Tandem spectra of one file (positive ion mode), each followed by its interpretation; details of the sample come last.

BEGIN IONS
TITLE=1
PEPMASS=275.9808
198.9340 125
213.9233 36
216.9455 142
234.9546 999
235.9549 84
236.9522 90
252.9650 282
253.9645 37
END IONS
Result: Likely inorganic or metal-containing ion. Confidence 0.80. RT 252 s.

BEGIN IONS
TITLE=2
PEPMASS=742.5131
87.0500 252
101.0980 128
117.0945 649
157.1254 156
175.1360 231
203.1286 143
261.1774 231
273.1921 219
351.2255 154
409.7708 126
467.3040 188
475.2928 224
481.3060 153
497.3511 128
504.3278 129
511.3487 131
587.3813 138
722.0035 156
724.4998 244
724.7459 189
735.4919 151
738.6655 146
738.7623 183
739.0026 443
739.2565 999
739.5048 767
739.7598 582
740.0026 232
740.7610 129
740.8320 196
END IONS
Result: Mass differences fit H2O to 724.4998. No formula scored well. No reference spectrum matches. RT 695 s.

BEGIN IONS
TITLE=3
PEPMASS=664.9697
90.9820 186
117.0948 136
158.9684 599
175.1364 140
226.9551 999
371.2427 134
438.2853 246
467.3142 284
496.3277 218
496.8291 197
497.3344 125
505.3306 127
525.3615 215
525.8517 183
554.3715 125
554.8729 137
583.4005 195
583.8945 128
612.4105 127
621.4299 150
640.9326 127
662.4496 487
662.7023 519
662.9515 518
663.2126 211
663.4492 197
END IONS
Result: Likely inorganic or metal-containing ion. Confidence 0.80. RT 700 s.

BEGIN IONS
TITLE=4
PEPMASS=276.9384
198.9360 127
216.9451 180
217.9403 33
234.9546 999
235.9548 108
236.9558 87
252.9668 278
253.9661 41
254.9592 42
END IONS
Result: Likely inorganic or metal-containing ion. Confidence 0.80. RT 282 s.

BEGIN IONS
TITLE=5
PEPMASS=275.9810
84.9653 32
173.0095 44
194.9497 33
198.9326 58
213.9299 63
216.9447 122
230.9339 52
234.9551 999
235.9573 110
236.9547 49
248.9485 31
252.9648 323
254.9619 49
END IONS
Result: Likely inorganic or metal-containing ion. Confidence 0.80. RT 284 s.

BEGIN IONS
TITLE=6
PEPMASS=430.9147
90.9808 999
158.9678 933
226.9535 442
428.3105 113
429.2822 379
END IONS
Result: Likely inorganic or metal-containing ion. Confidence 0.80. RT 677 s.

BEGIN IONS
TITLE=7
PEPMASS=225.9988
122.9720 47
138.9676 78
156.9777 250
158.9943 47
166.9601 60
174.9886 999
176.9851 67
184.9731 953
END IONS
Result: Likely inorganic or metal-containing ion. Confidence 0.80. RT 252 s.

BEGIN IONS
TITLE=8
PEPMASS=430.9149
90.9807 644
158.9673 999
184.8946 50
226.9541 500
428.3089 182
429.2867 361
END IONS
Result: Probably not a sample metabolite as such: salt cluster ion, C6H6O12Na7+. Confidence 0.84. RT 634 s.

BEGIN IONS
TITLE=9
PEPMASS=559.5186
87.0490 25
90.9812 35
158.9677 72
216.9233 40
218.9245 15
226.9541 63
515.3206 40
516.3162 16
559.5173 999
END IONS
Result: Likely inorganic or metal-containing ion. Confidence 0.80. RT 661 s.

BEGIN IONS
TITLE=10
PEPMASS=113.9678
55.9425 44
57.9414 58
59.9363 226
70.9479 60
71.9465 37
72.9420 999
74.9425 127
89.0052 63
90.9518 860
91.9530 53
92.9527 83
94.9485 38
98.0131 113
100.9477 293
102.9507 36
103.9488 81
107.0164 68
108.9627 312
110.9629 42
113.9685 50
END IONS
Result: Likely inorganic or metal-containing ion. Confidence 0.80. RT 745 s.

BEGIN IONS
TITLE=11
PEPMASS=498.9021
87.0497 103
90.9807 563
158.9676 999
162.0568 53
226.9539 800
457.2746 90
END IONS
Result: Probably not a sample metabolite as such: salt cluster ion, C7H3O10F6Na6+. Confidence 0.96. RT 706 s.

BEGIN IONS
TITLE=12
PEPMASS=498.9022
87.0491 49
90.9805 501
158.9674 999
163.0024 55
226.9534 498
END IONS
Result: Probably not a sample metabolite as such: salt cluster ion, C7H3O10F6Na6+. Confidence 0.96. RT 683 s.

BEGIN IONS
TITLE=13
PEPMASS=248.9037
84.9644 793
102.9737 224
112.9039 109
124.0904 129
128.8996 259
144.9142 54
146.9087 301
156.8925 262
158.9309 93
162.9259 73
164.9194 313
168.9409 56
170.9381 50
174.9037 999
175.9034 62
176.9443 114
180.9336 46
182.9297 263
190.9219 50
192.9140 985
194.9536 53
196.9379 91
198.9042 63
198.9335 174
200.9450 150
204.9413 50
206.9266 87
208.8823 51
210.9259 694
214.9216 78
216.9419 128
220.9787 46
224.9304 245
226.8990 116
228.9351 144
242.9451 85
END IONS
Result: Likely inorganic or metal-containing ion. Confidence 0.80. RT 747 s.

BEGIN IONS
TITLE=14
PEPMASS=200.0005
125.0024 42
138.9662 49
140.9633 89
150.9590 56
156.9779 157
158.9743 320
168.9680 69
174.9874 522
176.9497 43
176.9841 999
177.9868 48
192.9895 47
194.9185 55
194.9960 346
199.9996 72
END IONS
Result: Likely inorganic or metal-containing ion. Confidence 0.80. RT 294 s.

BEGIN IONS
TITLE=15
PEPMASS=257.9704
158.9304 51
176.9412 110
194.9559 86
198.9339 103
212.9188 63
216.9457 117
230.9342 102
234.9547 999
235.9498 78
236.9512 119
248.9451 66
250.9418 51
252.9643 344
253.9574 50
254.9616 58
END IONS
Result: Likely inorganic or metal-containing ion. Confidence 0.80. RT 261 s.

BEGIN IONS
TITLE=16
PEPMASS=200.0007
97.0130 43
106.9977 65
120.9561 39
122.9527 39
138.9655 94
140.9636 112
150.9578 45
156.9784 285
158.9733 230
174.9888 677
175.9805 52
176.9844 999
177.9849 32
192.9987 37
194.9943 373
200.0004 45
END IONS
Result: Likely inorganic or metal-containing ion. Confidence 0.80. RT 262 s.

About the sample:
Acquired on: impact
Run details: method: LC-MS C18 positive ESI, maXis Impact; run type: blank
Keywords: Chagas, fecal, Trypanosoma cruzi
Repository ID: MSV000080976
